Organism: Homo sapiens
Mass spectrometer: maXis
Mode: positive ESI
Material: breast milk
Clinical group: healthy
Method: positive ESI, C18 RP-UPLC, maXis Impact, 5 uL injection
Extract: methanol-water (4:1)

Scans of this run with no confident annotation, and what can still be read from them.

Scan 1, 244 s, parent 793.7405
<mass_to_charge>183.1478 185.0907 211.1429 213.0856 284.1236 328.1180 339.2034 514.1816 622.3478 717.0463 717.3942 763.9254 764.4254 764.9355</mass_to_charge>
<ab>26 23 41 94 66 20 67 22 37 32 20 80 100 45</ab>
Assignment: No confident match or formula.

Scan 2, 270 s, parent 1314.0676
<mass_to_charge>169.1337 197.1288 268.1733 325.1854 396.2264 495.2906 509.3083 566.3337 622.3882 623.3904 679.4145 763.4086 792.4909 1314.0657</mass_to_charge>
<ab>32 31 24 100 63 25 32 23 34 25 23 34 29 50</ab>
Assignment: Fragments with one fitting formula: 169.1337 C9H17N2O+.

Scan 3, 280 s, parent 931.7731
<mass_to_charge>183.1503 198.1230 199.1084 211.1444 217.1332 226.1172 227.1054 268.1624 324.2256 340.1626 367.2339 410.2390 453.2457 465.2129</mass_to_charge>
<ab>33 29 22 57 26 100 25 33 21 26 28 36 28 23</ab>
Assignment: No annotation.

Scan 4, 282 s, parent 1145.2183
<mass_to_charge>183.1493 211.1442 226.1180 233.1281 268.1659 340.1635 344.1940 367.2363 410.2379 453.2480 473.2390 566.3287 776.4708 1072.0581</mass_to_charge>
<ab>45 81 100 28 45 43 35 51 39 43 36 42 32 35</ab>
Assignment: Unknown.

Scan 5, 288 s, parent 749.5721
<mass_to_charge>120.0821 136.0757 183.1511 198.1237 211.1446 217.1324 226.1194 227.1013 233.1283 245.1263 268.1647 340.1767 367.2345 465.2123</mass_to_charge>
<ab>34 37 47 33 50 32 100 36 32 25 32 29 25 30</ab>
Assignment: Fragments with one fitting formula: 136.0757 C8H10NO+.

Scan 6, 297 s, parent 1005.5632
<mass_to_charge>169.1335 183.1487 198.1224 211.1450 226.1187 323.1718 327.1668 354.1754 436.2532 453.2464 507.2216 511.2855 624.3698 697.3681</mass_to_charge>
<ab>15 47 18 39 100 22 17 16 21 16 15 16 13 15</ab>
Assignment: No confident match or formula.

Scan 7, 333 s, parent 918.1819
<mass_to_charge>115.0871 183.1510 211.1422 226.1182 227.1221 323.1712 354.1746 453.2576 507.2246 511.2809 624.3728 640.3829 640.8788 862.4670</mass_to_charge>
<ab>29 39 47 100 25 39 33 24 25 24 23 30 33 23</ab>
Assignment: Fragments with one fitting formula: 115.0871 C5H11N2O+.

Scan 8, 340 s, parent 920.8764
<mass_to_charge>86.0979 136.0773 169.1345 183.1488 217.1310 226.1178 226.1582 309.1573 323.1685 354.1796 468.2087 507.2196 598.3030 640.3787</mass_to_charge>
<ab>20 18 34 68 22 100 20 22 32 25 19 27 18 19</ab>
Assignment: Fragments with one fitting formula: 169.1345 C9H17N2O+.

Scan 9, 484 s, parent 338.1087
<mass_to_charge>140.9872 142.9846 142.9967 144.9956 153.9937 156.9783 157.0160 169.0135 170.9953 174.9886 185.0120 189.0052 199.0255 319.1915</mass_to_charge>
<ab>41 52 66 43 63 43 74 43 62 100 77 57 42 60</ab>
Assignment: Ion formula probably C13H24NO5S2+.

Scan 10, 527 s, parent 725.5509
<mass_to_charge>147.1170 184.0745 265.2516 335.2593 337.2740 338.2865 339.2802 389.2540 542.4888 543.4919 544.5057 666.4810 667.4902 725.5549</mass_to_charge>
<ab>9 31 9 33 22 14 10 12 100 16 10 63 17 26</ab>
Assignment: Losses from the precursor: C3H9N to 666.4810. Fragments with one fitting formula: 147.1170 C11H15+.

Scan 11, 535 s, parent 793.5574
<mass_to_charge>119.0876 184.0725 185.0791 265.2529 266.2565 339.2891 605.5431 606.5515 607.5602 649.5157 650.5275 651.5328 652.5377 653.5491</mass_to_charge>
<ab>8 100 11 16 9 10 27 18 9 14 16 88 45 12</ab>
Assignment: Ion formula probably C45H79NO8P+. The selected precursor is its M+1 isotope peak.
